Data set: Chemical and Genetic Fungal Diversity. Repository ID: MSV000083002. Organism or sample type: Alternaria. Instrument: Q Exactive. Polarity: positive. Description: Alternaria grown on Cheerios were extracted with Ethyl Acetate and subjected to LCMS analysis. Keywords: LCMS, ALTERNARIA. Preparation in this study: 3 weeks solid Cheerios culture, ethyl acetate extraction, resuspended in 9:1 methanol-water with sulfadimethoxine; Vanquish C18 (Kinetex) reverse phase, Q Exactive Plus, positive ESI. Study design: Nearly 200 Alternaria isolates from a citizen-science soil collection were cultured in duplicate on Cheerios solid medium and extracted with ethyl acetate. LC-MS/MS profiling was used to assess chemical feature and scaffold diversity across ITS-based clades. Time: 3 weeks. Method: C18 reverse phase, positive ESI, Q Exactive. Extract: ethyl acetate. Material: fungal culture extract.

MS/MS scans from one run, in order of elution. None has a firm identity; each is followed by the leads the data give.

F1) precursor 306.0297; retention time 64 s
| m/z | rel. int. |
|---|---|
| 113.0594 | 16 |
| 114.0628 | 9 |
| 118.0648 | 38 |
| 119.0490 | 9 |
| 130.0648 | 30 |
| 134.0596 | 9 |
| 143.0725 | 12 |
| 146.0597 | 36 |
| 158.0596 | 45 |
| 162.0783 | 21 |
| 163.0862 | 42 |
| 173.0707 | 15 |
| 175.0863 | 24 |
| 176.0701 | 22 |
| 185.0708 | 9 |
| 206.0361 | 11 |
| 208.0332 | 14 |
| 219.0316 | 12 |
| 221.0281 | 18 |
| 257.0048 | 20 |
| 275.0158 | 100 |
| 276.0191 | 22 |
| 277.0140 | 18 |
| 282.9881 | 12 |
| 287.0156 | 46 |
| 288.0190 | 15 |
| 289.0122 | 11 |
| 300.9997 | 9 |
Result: Unknown.

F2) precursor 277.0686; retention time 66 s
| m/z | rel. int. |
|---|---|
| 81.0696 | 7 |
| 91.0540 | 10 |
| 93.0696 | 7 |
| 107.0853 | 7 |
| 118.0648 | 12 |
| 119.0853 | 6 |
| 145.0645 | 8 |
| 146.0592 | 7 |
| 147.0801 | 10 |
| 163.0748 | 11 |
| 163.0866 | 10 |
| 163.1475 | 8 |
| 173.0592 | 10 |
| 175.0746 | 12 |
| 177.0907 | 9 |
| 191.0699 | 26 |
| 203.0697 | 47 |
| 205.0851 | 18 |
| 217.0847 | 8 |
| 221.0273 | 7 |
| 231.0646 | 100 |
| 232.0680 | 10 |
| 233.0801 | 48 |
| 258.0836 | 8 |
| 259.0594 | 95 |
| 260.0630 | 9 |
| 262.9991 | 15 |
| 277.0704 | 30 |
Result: The ion is C12H14NaO6+. This ion alone may not settle the call.

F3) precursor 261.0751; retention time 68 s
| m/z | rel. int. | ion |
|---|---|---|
| 70.0649 | 2 |  |
| 91.0539 | 2 | C7H7+ |
| 95.0849 | 1 |  |
| 105.0695 | 1 | C8H9+ |
| 121.1010 | 2 |  |
| 136.0747 | 2 |  |
| 147.0802 | 2 | C10H11O+ |
| 161.1319 | 2 |  |
| 163.0739 | 2 |  |
| 165.0900 | 1 |  |
| 175.0867 | 2 |  |
| 177.0905 | 22 | C11H13O2+ (loss of C3O3) |
| 187.0749 | 5 | C12H11O2+ (loss of C2H2O3) |
| 191.0698 | 10 | C11H11O3+ (loss of C3H2O2) |
| 203.0818 | 4 |  |
| 205.0853 | 21 | C12H13O3+ (loss of C2O2) |
| 206.0888 | 1 |  |
| 215.0696 | 6 | C13H11O3+ (loss of CH2O2) |
| 216.0170 | 2 |  |
| 217.0852 | 22 | C13H13O3+ (loss of CO2) |
| 219.0641 | 8 | C12H11O4+ (loss of C2H2O) |
| 221.0778 | 25 |  |
| 229.0905 | 4 |  |
| 232.0678 | 3 |  |
| 233.0803 | 8 | C13H13O4+ (loss of CO) |
| 243.0642 | 8 | C14H11O4+ (loss of H2O) |
| 245.0913 | 6 |  |
| 261.0751 | 100 | C14H13O5+ (precursor) |
Result: The ion is C14H13O5+.
Ranked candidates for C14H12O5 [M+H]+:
COc1cc(O)c2c(=O)oc3c(c2c1)C(=O)CC3C, p=5%
1-deoxyrubralactone, COc1cc(O)c2c(=O)oc3c(c2c1)C(C)CC3=O, p=5%
6-hydroxy-2,3,8-trimethyl-4-oxochromene-5,7-dicarbaldehyde, Cc1oc2c(C)c(C=O)c(O)c(C=O)c2c(=O)c1C, p=4%
not listed, p=86%

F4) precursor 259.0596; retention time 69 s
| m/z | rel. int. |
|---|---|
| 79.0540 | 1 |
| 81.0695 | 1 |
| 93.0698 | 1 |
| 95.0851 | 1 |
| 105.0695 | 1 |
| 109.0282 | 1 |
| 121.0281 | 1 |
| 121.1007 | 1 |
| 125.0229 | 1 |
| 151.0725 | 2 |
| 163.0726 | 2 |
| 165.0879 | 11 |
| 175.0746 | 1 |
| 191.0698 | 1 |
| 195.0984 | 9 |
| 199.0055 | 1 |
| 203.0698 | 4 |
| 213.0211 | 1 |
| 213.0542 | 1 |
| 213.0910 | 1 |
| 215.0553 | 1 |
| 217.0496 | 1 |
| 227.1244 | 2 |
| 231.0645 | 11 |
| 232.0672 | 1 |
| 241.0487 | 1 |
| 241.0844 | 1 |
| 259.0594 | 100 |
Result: The ion is C14H11O5+. This scan alone may not settle the call.

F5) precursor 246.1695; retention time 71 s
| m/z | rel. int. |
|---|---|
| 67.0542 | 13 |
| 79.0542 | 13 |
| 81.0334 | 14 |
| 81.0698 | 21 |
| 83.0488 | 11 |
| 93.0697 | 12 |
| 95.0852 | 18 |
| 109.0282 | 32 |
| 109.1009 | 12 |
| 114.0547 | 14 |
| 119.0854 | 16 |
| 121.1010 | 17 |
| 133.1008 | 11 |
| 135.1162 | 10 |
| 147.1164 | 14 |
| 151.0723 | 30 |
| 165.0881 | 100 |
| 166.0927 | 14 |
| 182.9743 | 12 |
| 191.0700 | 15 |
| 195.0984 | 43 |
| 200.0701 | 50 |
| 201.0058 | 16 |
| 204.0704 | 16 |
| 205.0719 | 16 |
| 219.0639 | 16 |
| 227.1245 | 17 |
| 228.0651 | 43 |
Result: Tentative composition C12H24NO4+. This scan alone may not settle the call. Some main peaks are unassigned, so the spectrum may be mixed.

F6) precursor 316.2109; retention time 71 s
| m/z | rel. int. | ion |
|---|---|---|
| 84.0806 | 4 | C5H10N+ |
| 85.0645 | 6 | C5H9O+ |
| 102.0911 | 13 | C5H12NO+ |
| 115.0386 | 5 | C5H7O3+ |
| 123.1164 | 7 | C9H15+ |
| 159.0647 | 22 | C7H11O4+ |
| 176.0912 | 26 | C7H14NO4+ |
| 216.1224 | 94 | C10H18NO4+ |
| 217.1257 | 6 |  |
| 316.2107 | 100 | C16H30NO5+ (precursor) |
Result: Tentatively COC(=O)CCC(=O)OCCN1C(C)(C)CC(O)CC1(C)C (C16H29NO5, [M+H]+).
Ranked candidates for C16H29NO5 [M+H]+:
COC(=O)CCC(=O)OCCN1C(C)(C)CC(O)CC1(C)C, p=66%
C=C(CC(=O)OC)OOCCN1C(C)(C)CC(O)CC1(C)C, p=6%
COC(=O)CCC(=O)OCCN1C(C)(C)CCC(O)C1(C)C, p=3%
not listed, p=25%

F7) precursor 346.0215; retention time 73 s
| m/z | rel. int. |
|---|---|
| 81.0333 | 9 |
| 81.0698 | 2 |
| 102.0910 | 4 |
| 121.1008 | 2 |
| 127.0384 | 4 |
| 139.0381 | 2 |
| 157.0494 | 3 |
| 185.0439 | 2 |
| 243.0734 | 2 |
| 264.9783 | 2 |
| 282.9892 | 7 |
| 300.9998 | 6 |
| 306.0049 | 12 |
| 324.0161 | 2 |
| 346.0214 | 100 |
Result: Mass differences fit CH3NO to 300.9998. Fragments with one fitting formula: 157.0494 C7H9O4+, 127.0384 C6H7O3+, 121.1008 C9H13+, 102.0910 C5H12NO+, 81.0698 C6H9+, 81.0333 C5H5O+.

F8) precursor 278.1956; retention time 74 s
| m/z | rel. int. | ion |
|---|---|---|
| 67.0542 | 63 | C5H7+ |
| 69.0697 | 17 | C5H9+ |
| 79.0541 | 15 | C6H7+ |
| 81.0697 | 100 | C6H9+ |
| 93.0697 | 28 | C7H9+ |
| 95.0853 | 89 | C7H11+ |
| 107.0854 | 21 | C8H11+ |
| 109.1009 | 51 | C8H13+ |
| 119.0854 | 13 | C9H11+ |
| 121.1009 | 32 | C9H13+ |
| 123.1165 | 37 | C9H15+ |
| 135.1164 | 14 | C10H15+ |
| 137.1319 | 18 | C10H17+ |
| 147.1170 | 13 | C11H15+ |
| 149.0230 | 33 |  |
| 163.1475 | 17 | C12H19+ |
| 173.1319 | 14 |  |
| 204.0735 | 15 |  |
| 205.0852 | 19 |  |
| 217.0854 | 26 |  |
| 219.0650 | 26 |  |
| 232.0680 | 37 |  |
| 234.0838 | 19 |  |
| 243.0646 | 17 |  |
| 255.0303 | 14 |  |
| 260.0627 | 45 |  |
| 260.1029 | 16 |  |
| 261.0750 | 53 |  |
Result: Tentative composition C13H28NO5+. This ion alone may not settle the call.
